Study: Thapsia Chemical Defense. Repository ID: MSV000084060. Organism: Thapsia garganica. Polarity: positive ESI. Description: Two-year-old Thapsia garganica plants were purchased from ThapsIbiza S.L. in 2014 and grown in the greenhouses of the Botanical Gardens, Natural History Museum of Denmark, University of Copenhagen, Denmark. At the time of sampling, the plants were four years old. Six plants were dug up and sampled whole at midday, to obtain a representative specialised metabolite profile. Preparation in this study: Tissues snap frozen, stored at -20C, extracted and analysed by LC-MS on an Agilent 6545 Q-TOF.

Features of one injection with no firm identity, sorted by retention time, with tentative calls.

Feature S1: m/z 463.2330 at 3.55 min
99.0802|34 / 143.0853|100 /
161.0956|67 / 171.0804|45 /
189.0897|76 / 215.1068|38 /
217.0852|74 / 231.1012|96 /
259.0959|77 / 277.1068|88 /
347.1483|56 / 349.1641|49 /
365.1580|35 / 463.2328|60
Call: Tentative composition C25H35O8+. This scan alone may not settle the call.
Peak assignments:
  99.0802 C6H11O+
  143.0853 C11H11+
  161.0956 C11H13O+
  171.0804 C12H11O+
  189.0897 C12H13O2+
  215.1068 C14H15O2+
  217.0852 C13H13O3+
  231.1012 C14H15O3+
  259.0959 C15H15O4+
  277.1068 C15H17O5+
  347.1483 C19H23O6+
  349.1641 C19H25O6+
  365.1580 C19H25O7+ loss of C6H10O
  463.2328 C25H35O8+ (precursor)

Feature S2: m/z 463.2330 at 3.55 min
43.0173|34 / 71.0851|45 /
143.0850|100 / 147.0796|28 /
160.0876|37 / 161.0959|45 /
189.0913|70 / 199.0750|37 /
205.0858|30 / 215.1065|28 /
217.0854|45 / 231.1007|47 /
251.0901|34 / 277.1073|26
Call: Tentative composition C25H35O8+. This scan alone may not settle the call.
Peak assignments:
  43.0173 C2H3O+
  71.0851 C5H11+
  143.0850 C11H11+
  147.0796 C10H11O+
  160.0876 C11H12O+•
  161.0959 C11H13O+
  189.0913 C12H13O2+
  199.0750 C13H11O2+
  205.0858 C12H13O3+
  215.1065 C14H15O2+
  217.0854 C13H13O3+
  231.1007 C14H15O3+
  251.0901 C13H15O5+
  277.1073 C15H17O5+

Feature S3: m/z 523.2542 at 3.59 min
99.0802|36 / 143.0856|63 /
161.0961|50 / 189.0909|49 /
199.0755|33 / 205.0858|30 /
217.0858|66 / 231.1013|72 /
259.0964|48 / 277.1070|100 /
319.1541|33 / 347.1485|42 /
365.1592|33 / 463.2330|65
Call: Likely formula C27H38O10 ([M+H]+, ion C27H39O10+).
Peak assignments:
  99.0802 C6H11O+
  143.0856 C11H11+
  161.0961 C11H13O+
  189.0909 C12H13O2+
  199.0755 C13H11O2+
  205.0858 C12H13O3+
  217.0858 C13H13O3+
  231.1013 C14H15O3+
  259.0964 C15H15O4+
  277.1070 C15H17O5+
  319.1541 C18H23O5+
  347.1485 C19H23O6+
  365.1592 C19H25O7+
  463.2330 C25H35O8+ loss of C2H4O2

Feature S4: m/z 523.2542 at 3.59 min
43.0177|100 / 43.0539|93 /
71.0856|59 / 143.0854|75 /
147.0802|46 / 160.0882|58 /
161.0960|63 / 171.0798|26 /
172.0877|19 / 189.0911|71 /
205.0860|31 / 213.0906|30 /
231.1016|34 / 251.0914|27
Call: Tentative composition C27H39O10+.
Peak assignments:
  43.0177 C2H3O+
  43.0539 C3H7+
  71.0856 C5H11+
  143.0854 C11H11+
  147.0802 C10H11O+
  160.0882 C11H12O+•
  161.0960 C11H13O+
  171.0798 C12H11O+
  172.0877 C12H12O+•
  189.0911 C12H13O2+
  205.0860 C12H13O3+
  213.0906 C14H13O2+
  231.1016 C14H15O3+
  251.0914 C13H15O5+

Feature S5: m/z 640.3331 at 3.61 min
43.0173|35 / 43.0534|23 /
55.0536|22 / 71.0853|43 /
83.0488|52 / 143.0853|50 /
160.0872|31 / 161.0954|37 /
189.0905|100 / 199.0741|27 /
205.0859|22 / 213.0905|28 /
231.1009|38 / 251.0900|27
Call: [M+NH4]+ of C32H46O12; a weak lead is thapsigargicin, CC=C(C)C(=O)OC1C(C)=C2C(C1OC(=O)CCCCC)C(C)(OC(C)=O)CC(OC(=O)CCC)C1(O)C2OC(=O)C1(C)O or something close to it.
Peak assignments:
  43.0173 C2H3O+
  43.0534 C3H7+
  55.0536 C4H7+
  71.0853 C5H11+
  83.0488 C5H7O+
  143.0853 C11H11+
  160.0872 C11H12O+•
  161.0954 C11H13O+
  189.0905 C12H13O2+
  199.0741 C13H11O2+
  205.0859 C12H13O3+
  213.0905 C14H13O2+
  231.1009 C14H15O3+
  251.0900 C13H15O5+
Possible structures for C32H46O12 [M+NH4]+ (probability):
  thapsigargicin, CC=C(C)C(=O)OC1C(C)=C2C(C1OC(=O)CCCCC)C(C)(OC(C)=O)CC(OC(=O)CCC)C1(O)C2OC(=O)C1(C)O 0.38
  CC=C(C)C(=O)OC1C(C)=C2C(C1OC(=O)CCCC)C(C)(OC(C)=O)CC(OC(=O)C(C)CC)C1(O)C2OC(=O)C1(C)O 0.07
  other 0.55

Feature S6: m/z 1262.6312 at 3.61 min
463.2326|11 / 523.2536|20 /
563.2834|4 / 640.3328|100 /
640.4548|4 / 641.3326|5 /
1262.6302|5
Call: Tentative composition C64H96NO24+. Another ion of the same compound would help confirm this. Much of the strong signal is not assigned to this ion.

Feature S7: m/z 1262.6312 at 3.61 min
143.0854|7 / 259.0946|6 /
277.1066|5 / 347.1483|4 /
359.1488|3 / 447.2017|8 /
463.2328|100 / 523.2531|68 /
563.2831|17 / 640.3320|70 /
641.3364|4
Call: Tentative composition C64H96NO24+. Another ion of the same compound would help confirm this. Much of the strong signal is not assigned to this ion.

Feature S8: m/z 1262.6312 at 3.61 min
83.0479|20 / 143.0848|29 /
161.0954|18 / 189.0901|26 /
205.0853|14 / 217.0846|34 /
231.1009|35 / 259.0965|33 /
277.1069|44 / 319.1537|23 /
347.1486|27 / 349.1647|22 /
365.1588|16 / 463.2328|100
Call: Likely formula C32H46O12 ([2M+NH4]+, ion C64H96NO24+). Another ion of the same compound would help confirm this.
Peak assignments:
  83.0479 C5H7O+
  143.0848 C11H11+
  161.0954 C11H13O+
  189.0901 C12H13O2+
  205.0853 C12H13O3+
  217.0846 C13H13O3+
  231.1009 C14H15O3+
  259.0965 C15H15O4+
  277.1069 C15H17O5+
  319.1537 C18H23O5+
  347.1486 C19H23O6+
  349.1647 C19H25O6+
  365.1588 C19H25O7+
  463.2328 C25H35O8+

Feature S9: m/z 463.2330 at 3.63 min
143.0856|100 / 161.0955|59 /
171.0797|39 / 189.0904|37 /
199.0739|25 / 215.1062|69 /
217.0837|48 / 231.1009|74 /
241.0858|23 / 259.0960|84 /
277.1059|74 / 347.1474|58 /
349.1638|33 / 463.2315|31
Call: Tentative composition C25H35O8+. This scan alone may not settle the call.
Peak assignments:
  143.0856 C11H11+
  161.0955 C11H13O+
  171.0797 C12H11O+
  189.0904 C12H13O2+
  199.0739 C13H11O2+
  215.1062 C14H15O2+
  231.1009 C14H15O3+
  241.0858 C15H13O3+
  259.0960 C15H15O4+
  277.1059 C15H17O5+
  347.1474 C19H23O6+
  349.1638 C19H25O6+
  463.2315 C25H35O8+ (precursor)

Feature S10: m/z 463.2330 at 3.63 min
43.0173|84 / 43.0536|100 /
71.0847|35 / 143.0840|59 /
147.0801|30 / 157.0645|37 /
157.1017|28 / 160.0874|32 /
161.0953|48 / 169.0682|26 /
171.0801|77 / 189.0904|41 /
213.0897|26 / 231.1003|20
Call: Tentative composition C25H35O8+. This scan alone may not settle the call.
Peak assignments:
  43.0173 C2H3O+
  43.0536 C3H7+
  71.0847 C5H11+
  143.0840 C11H11+
  147.0801 C10H11O+
  157.0645 C11H9O+
  157.1017 C12H13+
  160.0874 C11H12O+•
  161.0953 C11H13O+
  171.0801 C12H11O+
  189.0904 C12H13O2+
  213.0897 C14H13O2+
  231.1003 C14H15O3+

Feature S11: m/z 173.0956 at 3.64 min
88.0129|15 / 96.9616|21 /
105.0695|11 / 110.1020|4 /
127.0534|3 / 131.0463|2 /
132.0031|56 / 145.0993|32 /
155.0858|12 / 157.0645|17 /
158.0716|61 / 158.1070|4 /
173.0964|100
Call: Composition C12H13O+; not identified further. This scan alone may not settle the call.

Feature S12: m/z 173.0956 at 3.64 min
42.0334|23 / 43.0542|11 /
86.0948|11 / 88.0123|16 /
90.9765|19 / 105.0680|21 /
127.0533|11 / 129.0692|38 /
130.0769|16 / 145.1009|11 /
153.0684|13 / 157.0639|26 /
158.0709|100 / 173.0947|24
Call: Precursor loses CO to 145.1009, C2H6O to 127.0533. Fragments with one fitting formula: 145.1009 C11H13+, 129.0692 C10H9+, 43.0542 C3H7+. No confident formula. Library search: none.

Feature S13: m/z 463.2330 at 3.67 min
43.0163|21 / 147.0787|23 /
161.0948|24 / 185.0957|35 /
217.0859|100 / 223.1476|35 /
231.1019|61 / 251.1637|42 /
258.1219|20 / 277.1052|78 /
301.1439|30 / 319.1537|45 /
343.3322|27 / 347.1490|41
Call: Tentative composition C25H35O8+. This scan alone may not settle the call.
Peak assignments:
  161.0948 C11H13O+
  185.0957 C13H13O+
  217.0859 C13H13O3+
  223.1476 C17H19+
  231.1019 C14H15O3+
  251.1637 C15H23O3+
  277.1052 C15H17O5+
  301.1439 C18H21O4+
  319.1537 C18H23O5+
  347.1490 C19H23O6+

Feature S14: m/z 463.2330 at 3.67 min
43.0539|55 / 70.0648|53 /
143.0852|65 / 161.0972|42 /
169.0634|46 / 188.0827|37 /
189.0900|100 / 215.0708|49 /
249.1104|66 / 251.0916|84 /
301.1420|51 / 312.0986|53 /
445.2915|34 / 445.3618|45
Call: Fragments with one fitting formula: 143.0852 C11H11+, 70.0648 C4H8N+, 43.0539 C3H7+. Possible markers: 70.0648 (proline immonium). No confident formula. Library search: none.

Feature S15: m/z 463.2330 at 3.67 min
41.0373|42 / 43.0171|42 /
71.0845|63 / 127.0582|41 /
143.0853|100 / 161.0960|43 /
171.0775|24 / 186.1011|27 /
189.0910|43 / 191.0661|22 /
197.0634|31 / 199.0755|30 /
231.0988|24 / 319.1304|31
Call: Tentative composition C25H35O8+. This scan alone may not settle the call.
Peak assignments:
  41.0373 C3H5+
  43.0171 C2H3O+
  71.0845 C5H11+
  143.0853 C11H11+
  161.0960 C11H13O+
  189.0910 C12H13O2+
  199.0755 C13H11O2+

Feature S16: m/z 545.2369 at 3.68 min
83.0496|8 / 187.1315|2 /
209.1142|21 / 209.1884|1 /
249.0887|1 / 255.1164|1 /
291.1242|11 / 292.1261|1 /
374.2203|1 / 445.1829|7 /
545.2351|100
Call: [M+Na]+ of C27H38O10, probably Neohelmanthicin C, CC=C(C)C(=O)OC(c1cc(OC)c2c(c1)OCO2)C(C)OC(=O)C(C)(O)C(C)OC(=O)CCCCC.
Peak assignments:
  83.0496 C5H7O+ (*C(=O)C(C)=CC)
  187.1315 C10H19O3+ (*C(C)(O)C(C)OC(=O)CCCCC)
  209.1142 C10H18NaO3+
  255.1164 C20H15+
  291.1242 C16H19O5+ (*C(C)C(OC(=O)C(C)=CC)c1cc(OC)c2c(c1)OCO2)
  545.2351 C27H38NaO10+ (precursor)
Possible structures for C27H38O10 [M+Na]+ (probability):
  Neohelmanthicin C, CC=C(C)C(=O)OC(c1cc(OC)c2c(c1)OCO2)C(C)OC(=O)C(C)(O)C(C)OC(=O)CCCCC 0.72
  other 0.28

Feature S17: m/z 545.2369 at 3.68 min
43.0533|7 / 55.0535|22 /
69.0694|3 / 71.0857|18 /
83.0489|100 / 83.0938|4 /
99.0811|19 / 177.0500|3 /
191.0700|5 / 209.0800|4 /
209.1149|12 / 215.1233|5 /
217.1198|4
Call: [M+Na]+ of C27H38O10; best candidate, uncertain: Neohelmanthicin C, CC=C(C)C(=O)OC(c1cc(OC)c2c(c1)OCO2)C(C)OC(=O)C(C)(O)C(C)OC(=O)CCCCC.
Peak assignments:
  43.0533 C3H7+
  55.0535 C4H7+
  71.0857 C5H11+
  83.0489 C5H7O+
  99.0811 C6H11O+
  191.0700 C11H11O3+
  209.0800 C11H13O4+
  209.1149 C10H18NaO3+
  217.1198 C12H18NaO2+
Possible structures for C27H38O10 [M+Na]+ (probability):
  Neohelmanthicin C, CC=C(C)C(=O)OC(c1cc(OC)c2c(c1)OCO2)C(C)OC(=O)C(C)(O)C(C)OC(=O)CCCCC 0.57
  other 0.43

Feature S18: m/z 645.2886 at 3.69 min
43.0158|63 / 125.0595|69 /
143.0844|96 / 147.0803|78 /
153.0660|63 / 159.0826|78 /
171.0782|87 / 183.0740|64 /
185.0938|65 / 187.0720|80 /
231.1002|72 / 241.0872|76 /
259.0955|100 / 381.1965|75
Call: Likely formula C32H46O12 ([M+Na]+, ion C32H46NaO12+). Another ion of the same compound would help confirm this.
Peak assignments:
  125.0595 C7H9O2+
  143.0844 C11H11+
  147.0803 C10H11O+
  171.0782 C10H12NaO+
  185.0938 C11H14NaO+
  187.0720 C10H12NaO2+
  241.0872 C15H13O3+

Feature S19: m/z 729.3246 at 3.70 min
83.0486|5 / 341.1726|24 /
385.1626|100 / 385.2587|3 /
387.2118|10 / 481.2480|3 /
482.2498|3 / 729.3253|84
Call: No confident formula. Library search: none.

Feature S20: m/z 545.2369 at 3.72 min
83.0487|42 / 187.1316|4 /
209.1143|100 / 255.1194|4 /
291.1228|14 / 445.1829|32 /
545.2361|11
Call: [M+Na]+ of C27H38O10, probably Neohelmanthicin C, CC=C(C)C(=O)OC(c1cc(OC)c2c(c1)OCO2)C(C)OC(=O)C(C)(O)C(C)OC(=O)CCCCC.
Peak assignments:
  83.0487 C5H7O+ (*C(=O)C(C)=CC)
  209.1143 C10H18NaO3+
  255.1194 C11H20NaO5+
  291.1228 C16H19O5+ (*C(C)C(OC(=O)C(C)=CC)c1cc(OC)c2c(c1)OCO2)
  545.2361 C27H38NaO10+ (precursor)
Possible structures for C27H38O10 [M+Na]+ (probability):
  Neohelmanthicin C, CC=C(C)C(=O)OC(c1cc(OC)c2c(c1)OCO2)C(C)OC(=O)C(C)(O)C(C)OC(=O)CCCCC 0.73
  other 0.27

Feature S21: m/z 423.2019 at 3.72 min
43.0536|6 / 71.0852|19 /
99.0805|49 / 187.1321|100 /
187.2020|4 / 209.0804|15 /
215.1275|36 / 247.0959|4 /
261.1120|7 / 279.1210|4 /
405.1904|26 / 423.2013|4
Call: Tentative composition C22H31O8+. This scan alone may not settle the call.
Peak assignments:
  43.0536 C3H7+
  71.0852 C5H11+
  99.0805 C6H11O+
  187.1321 C10H19O3+
  209.0804 C11H13O4+
  215.1275 C11H19O4+
  261.1120 C15H17O4+
  405.1904 C22H29O7+ loss of H2O
  423.2013 C22H31O8+ (precursor)

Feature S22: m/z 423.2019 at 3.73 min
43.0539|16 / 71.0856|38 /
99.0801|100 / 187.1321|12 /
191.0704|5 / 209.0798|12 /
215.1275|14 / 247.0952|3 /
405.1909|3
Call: Tentative composition C22H31O8+. This scan alone may not settle the call.
Peak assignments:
  43.0539 C3H7+
  71.0856 C5H11+
  99.0801 C6H11O+
  187.1321 C10H19O3+
  191.0704 C11H11O3+
  209.0798 C11H13O4+
  215.1275 C11H19O4+

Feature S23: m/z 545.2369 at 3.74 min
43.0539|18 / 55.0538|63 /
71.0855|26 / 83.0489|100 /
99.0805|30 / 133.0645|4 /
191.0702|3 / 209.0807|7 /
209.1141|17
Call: [M+Na]+ of C27H38O10; best candidate, uncertain: Neohelmanthicin C, CC=C(C)C(=O)OC(c1cc(OC)c2c(c1)OCO2)C(C)OC(=O)C(C)(O)C(C)OC(=O)CCCCC.
Peak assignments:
  43.0539 C3H7+
  55.0538 C4H7+
  71.0855 C5H11+
  83.0489 C5H7O+
  99.0805 C6H11O+
  209.0807 C11H13O4+
  209.1141 C10H18NaO3+
Possible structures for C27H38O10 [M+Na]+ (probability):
  Neohelmanthicin C, CC=C(C)C(=O)OC(c1cc(OC)c2c(c1)OCO2)C(C)OC(=O)C(C)(O)C(C)OC(=O)CCCCC 0.58
  other 0.42

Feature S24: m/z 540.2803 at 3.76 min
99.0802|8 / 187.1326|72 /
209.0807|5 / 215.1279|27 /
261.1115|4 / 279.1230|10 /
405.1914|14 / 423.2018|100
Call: [M+NH4]+ of C27H38O10; best candidate, uncertain: Neohelmanthicin C, CC=C(C)C(=O)OC(c1cc(OC)c2c(c1)OCO2)C(C)OC(=O)C(C)(O)C(C)OC(=O)CCCCC. Likely class: Benzodioxoles.
Peak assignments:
  99.0802 C6H11O+
  187.1326 C10H19O3+
  209.0807 C11H13O4+
  215.1279 C11H19O4+
  279.1230 C15H19O5+
  405.1914 C22H29O7+
  423.2018 C22H31O8+
Possible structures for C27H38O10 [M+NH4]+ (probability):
  Neohelmanthicin C, CC=C(C)C(=O)OC(c1cc(OC)c2c(c1)OCO2)C(C)OC(=O)C(C)(O)C(C)OC(=O)CCCCC 0.60
  other 0.40

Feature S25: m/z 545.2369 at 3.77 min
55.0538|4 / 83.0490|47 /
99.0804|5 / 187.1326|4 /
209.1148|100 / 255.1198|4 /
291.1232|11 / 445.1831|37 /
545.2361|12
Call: [M+Na]+ of C27H38O10, probably Neohelmanthicin C, CC=C(C)C(=O)OC(c1cc(OC)c2c(c1)OCO2)C(C)OC(=O)C(C)(O)C(C)OC(=O)CCCCC.
Peak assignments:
  83.0490 C5H7O+ (*C(=O)C(C)=CC)
  99.0804 C6H11O+ (*C(=O)CCCCC)
  187.1326 C10H19O3+ (*C(C)(O)C(C)OC(=O)CCCCC)
  209.1148 C10H18NaO3+
  291.1232 C16H19O5+ (*C(C)C(OC(=O)C(C)=CC)c1cc(OC)c2c(c1)OCO2)
  545.2361 C27H38NaO10+ (precursor)
Possible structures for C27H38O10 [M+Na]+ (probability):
  Neohelmanthicin C, CC=C(C)C(=O)OC(c1cc(OC)c2c(c1)OCO2)C(C)OC(=O)C(C)(O)C(C)OC(=O)CCCCC 0.73
  other 0.27

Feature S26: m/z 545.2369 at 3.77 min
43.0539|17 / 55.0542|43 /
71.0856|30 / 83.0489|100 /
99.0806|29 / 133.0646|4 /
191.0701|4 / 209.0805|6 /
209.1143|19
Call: [M+Na]+ of C27H38O10; best candidate, uncertain: Neohelmanthicin C, CC=C(C)C(=O)OC(c1cc(OC)c2c(c1)OCO2)C(C)OC(=O)C(C)(O)C(C)OC(=O)CCCCC.
Peak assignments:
  43.0539 C3H7+
  55.0542 C4H7+
  71.0856 C5H11+
  83.0489 C5H7O+
  99.0806 C6H11O+
  191.0701 C11H11O3+
  209.0805 C11H13O4+
  209.1143 C10H18NaO3+
Possible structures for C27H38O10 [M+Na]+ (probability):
  Neohelmanthicin C, CC=C(C)C(=O)OC(c1cc(OC)c2c(c1)OCO2)C(C)OC(=O)C(C)(O)C(C)OC(=O)CCCCC 0.58
  other 0.42

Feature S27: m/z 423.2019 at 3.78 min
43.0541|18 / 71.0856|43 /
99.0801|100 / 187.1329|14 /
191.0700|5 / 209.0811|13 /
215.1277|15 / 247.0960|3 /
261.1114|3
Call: Tentative composition C22H31O8+. This scan alone may not settle the call.
Peak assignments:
  43.0541 C3H7+
  71.0856 C5H11+
  99.0801 C6H11O+
  187.1329 C10H19O3+
  191.0700 C11H11O3+
  209.0811 C11H13O4+
  215.1277 C11H19O4+

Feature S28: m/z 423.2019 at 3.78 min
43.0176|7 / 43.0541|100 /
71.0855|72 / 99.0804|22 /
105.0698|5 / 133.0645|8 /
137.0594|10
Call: Tentative composition C22H31O8+. This scan alone may not settle the call.
Peak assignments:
  43.0176 C2H3O+
  43.0541 C3H7+
  71.0855 C5H11+
  99.0804 C6H11O+
  105.0698 C8H9+
  133.0645 C9H9O+
  137.0594 C8H9O2+

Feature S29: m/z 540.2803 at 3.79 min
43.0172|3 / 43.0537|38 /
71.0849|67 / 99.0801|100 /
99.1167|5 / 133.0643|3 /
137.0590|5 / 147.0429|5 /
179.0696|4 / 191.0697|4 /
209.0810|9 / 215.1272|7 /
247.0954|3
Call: [M+NH4]+ of C27H38O10; a weak lead is Neohelmanthicin C, CC=C(C)C(=O)OC(c1cc(OC)c2c(c1)OCO2)C(C)OC(=O)C(C)(O)C(C)OC(=O)CCCCC or something close to it.
Peak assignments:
  43.0537 C3H7+
  71.0849 C5H11+
  99.0801 C6H11O+
  99.1167 C7H15+
  137.0590 C8H9O2+
  147.0429 C9H7O2+
  179.0696 C10H11O3+
  209.0810 C11H13O4+
  215.1272 C11H19O4+
Possible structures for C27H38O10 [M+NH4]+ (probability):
  Neohelmanthicin C, CC=C(C)C(=O)OC(c1cc(OC)c2c(c1)OCO2)C(C)OC(=O)C(C)(O)C(C)OC(=O)CCCCC 0.33
  other 0.67
